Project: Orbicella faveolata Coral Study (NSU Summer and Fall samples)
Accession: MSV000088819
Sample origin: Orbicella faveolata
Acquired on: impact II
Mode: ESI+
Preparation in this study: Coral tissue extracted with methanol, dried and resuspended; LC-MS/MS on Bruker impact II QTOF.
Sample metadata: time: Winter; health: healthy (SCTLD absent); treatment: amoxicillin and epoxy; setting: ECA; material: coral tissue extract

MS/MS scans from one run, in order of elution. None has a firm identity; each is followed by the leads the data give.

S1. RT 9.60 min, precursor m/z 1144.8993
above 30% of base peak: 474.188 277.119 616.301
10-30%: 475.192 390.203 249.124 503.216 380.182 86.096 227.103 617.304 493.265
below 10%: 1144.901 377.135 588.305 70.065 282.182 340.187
Fragments with one fitting formula: 86.096 C5H12N+, 70.065 C4H8N+.

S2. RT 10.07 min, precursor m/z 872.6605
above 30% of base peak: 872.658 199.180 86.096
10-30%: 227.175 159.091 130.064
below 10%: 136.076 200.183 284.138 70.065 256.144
Fragments with one fitting formula: 159.091 C10H11N2+, 86.096 C5H12N+, 70.065 C4H8N+. Possible markers: 159.091 (tryptophan immonium), 86.096 (leucine or isoleucine immonium).

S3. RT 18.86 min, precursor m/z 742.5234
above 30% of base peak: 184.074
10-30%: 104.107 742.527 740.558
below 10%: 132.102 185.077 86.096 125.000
Fragments with one fitting formula: 132.102 C6H14NO2+, 104.107 C5H14NO+. Possible markers: 104.107 (choline).

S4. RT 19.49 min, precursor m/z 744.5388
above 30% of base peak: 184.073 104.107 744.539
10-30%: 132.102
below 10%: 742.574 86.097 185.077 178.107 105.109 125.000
Fragments with one fitting formula: 132.102 C6H14NO2+, 104.107 C5H14NO+. Possible markers: 104.107 (choline).

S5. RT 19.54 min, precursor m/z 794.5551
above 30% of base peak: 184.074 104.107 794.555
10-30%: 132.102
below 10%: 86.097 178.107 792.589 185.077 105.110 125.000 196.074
Fragments with one fitting formula: 132.102 C6H14NO2+, 104.107 C5H14NO+, 86.097 C5H12N+. Possible markers: 104.107 (choline).
